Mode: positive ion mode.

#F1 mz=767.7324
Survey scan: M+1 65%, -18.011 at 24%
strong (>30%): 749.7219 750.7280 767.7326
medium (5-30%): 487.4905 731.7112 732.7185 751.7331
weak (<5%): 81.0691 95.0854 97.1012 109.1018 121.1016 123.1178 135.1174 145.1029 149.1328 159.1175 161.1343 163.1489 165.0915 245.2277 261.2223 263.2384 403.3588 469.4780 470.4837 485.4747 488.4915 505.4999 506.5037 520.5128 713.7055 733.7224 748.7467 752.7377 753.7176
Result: Losses from the precursor: H2O to 749.7219, 2 H2O to 731.7112. By mass alone: 95.0854 C7H11+. RT 865 s.

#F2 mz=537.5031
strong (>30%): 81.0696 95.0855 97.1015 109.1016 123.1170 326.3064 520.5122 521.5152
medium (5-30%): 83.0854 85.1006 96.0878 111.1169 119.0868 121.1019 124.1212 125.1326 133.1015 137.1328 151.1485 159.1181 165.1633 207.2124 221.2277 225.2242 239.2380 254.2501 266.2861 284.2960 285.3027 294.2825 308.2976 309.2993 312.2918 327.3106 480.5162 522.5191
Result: Formula candidates: C33H65N2O3+, score 0.33. By mass alone: 159.1181 C12H15+, 151.1485 C11H19+, 137.1328 C10H17+, 133.1015 C10H13+, 125.1326 C9H17+, 123.1170 C9H15+, 121.1019 C9H13+, 119.0868 C9H11+, 111.1169 C8H15+, 109.1016 C8H13+, 97.1015 C7H13+, 95.0855 C7H11+, 85.1006 C6H13+, 83.0854 C6H11+, 81.0696 C6H9+. The spectrum may be mixed. RT 863 s.

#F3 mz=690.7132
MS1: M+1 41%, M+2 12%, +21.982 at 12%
strong (>30%): 292.3015 [C20H38N+] 293.3049 690.7161 [C46H92NO2+ (precursor)]
medium (5-30%): 264.2701 [C18H34N+] 265.2736 294.3094 396.4226 [C26H54NO+] 671.6947 676.7005 [C45H90NO2+ loss of CH2]
weak (<5%): 250.2532 251.2577 252.2702 266.2805 270.2837 280.3016 [C19H38N+] 281.3036 282.2801 [C18H36NO+] 283.2832 284.2961 [C18H38NO+] 299.2632 310.3120 [C20H40NO+] 311.3147 312.3260 [C20H42NO+] 313.2756 320.3331 [C22H42N+] 321.3364 397.4256 424.4541 [C28H58NO+] 425.4600 659.6922 672.7028 [C46H90NO+ loss of H2O] 673.7027
Result: Tentative composition C46H92NO2+. (p = 0.50). RT 871 s.

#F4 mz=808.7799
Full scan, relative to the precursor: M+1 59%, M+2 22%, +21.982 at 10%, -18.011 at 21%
strong (>30%): 534.5275 [C35H68NO2+] 535.5310 548.5433 [C36H70NO2+] 549.5465 552.5388 [C35H70NO3+] 566.5546 [C36H72NO3+] 808.7799 [C51H102NO5+ (precursor)]
medium (5-30%): 268.2643 [C17H34NO+] 284.2966 [C18H38NO+] 287.2393 [C20H31O+] 298.3122 [C19H40NO+] 520.5130 [C34H66NO2+] 536.5338 550.5512 553.5416 554.5457 567.5577 568.5610 570.5480 [C35H72NO4+] 571.5531 584.5644 [C36H74NO4+] 775.7375 790.7691 [C51H100NO4+ loss of H2O] 791.7313 791.7726 792.7762 793.7468 794.7521
weak (<5%): 184.0743 266.2862 [C18H36N+] 280.3019 516.5189 538.5237 585.5687 776.7395 792.7399
Result: Ion C51H102NO5+, likely [M+H]+ of C51H101NO5; structure open. (p = 0.78). RT 868 s.

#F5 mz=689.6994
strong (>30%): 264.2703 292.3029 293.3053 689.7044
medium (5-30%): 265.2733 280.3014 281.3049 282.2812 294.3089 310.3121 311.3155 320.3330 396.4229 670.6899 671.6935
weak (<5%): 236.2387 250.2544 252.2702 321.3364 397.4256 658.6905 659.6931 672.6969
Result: A weak lead: Cer 46:1;O2, C46H91NO3, [M+H-H2O]+. What was isolated is the M+1 isotope of that ion. (p = 0.53) The spectrum may be mixed. RT 866 s.

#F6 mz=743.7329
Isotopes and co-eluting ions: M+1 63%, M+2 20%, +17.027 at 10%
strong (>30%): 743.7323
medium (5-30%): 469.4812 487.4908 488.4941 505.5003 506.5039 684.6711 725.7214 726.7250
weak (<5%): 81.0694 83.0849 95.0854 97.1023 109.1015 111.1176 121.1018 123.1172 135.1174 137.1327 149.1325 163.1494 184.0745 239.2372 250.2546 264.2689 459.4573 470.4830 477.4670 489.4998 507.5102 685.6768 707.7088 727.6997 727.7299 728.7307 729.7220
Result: Losses from the precursor: H2O to 725.7214. By mass alone: 149.1325 C11H17+, 137.1327 C10H17+, 135.1174 C10H15+, 123.1172 C9H15+, 121.1018 C9H13+, 111.1176 C8H15+, 109.1015 C8H13+, 97.1023 C7H13+, 95.0854 C7H11+, 83.0849 C6H11+. RT 876 s.

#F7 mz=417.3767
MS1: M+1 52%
strong (>30%): 137.0602 [C8H9O2+]
medium (5-30%): 138.0635
weak (<5%): 109.0649
Result: Tentative composition C28H49O2+. (p = 0.67). RT 871 s.

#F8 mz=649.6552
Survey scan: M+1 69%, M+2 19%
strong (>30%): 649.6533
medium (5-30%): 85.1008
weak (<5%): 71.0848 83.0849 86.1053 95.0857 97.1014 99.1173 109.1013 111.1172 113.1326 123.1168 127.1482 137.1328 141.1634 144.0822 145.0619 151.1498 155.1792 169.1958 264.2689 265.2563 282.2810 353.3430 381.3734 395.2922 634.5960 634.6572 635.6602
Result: Formula candidates: C43H85O3+, score 0.61. If right, neutral C43H84O3, [M+H]+. If C43H85O3+: fragments: 381.3734 C25H49O2+, 353.3430 C23H45O2+, 169.1958 C12H25+, 155.1792 C11H23+, 141.1634 C10H21+, 137.1328 C10H17+, 127.1482 C9H19+, 123.1168 C9H15+, 113.1326 C8H17+, 111.1172 C8H15+, 109.1013 C8H13+, 99.1173 C7H15+, 97.1014 C7H13+, 95.0857 C7H11+, 85.1008 C6H13+, 83.0849 C6H11+, 71.0848 C5H11+. RT 878 s.
